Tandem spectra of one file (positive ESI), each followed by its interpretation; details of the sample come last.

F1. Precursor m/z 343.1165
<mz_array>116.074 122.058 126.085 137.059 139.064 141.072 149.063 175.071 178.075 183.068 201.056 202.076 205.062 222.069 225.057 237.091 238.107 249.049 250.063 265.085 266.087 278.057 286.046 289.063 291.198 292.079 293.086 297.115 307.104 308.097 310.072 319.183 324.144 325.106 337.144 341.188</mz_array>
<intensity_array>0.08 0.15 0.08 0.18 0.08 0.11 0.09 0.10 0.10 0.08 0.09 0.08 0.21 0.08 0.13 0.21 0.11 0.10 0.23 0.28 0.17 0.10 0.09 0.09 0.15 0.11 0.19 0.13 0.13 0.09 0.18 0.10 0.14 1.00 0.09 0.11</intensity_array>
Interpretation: The ion is C19H19O6+. A better scan would help confirm this. (p = 0.91). RT = 242 s.
Annotated peaks: 325.106 C19H17O5+ (H2O lost); 278.057 C17H10O4+•; 265.085 C17H13O3+ (C2H6O3 lost); 250.063 C16H10O3+•; 237.091 C16H13O2+; 137.059 C8H9O2+

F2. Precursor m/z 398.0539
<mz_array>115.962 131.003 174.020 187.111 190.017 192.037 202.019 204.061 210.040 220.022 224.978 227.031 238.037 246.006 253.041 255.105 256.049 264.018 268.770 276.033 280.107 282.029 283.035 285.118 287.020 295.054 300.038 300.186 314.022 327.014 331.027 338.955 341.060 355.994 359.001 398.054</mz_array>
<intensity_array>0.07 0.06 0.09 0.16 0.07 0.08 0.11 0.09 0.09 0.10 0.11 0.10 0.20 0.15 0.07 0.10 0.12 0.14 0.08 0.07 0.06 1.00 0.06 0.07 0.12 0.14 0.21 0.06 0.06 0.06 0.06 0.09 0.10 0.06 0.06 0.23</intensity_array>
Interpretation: Unassigned. RT = 90 s

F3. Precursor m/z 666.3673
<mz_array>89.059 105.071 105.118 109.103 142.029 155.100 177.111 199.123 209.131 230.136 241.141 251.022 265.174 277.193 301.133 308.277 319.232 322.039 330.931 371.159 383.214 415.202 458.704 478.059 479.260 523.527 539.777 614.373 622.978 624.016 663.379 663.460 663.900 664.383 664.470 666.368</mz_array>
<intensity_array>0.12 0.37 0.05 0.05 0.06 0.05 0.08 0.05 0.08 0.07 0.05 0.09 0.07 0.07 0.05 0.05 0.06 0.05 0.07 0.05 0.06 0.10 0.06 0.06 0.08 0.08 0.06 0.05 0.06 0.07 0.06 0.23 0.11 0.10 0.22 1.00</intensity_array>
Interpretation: Small ions: 105.071 C8H9+, 89.059 C4H9O2+. RT = 394 s

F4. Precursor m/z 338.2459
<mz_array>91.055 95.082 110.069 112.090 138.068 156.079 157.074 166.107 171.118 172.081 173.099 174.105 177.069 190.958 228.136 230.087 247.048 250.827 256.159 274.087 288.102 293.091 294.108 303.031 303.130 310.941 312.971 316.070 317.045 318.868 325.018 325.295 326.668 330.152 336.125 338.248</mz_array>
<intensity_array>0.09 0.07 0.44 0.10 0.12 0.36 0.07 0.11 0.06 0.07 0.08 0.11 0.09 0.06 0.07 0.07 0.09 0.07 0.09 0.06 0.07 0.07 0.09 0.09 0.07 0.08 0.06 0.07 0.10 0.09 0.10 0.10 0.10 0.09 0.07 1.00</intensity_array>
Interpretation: Best ion formula, uncertain: C18H32N3O3+. RT = 269 s

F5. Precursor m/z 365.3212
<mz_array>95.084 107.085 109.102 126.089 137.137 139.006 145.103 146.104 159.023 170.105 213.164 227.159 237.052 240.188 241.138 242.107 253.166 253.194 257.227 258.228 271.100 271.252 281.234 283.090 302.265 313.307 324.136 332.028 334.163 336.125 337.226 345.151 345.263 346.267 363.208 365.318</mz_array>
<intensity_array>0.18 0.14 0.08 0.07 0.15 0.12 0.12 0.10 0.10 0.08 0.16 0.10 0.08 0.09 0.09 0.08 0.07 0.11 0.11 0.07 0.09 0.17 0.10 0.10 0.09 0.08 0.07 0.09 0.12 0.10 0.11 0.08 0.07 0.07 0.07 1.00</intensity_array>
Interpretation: Best ion formula, uncertain: C27H41+. This ion alone may not settle the call. RT = 278 s

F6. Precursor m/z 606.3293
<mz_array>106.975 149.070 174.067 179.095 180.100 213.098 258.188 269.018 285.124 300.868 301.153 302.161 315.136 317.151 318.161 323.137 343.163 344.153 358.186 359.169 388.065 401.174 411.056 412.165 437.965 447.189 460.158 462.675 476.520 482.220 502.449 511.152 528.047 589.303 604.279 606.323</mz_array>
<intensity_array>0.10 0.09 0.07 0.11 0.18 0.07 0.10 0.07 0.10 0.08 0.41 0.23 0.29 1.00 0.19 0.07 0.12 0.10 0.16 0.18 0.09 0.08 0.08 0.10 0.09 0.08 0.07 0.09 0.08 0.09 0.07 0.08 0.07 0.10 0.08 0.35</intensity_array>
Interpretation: Not annotated. RT = 222 s

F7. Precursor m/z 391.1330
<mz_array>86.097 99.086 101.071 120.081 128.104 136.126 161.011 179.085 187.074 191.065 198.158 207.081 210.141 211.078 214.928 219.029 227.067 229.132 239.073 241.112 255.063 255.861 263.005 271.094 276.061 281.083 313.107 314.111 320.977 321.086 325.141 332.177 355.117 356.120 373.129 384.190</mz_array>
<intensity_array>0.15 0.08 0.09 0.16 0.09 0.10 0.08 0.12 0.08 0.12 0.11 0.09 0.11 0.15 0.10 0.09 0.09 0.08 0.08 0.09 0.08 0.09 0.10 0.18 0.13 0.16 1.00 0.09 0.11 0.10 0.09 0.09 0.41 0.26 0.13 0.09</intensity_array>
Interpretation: Small ions: 120.081 C8H10N+, 101.071 C4H9N2O+, 86.097 C5H12N+. RT = 197 s

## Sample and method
Organism or sample type: Homo sapiens
Mass spectrometer: impact
Time: day 0
Clinical group: healthy
Extract: ethanol-water (9:1)
Material: feces
Method: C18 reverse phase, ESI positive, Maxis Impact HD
Project: Malawi Legume Study
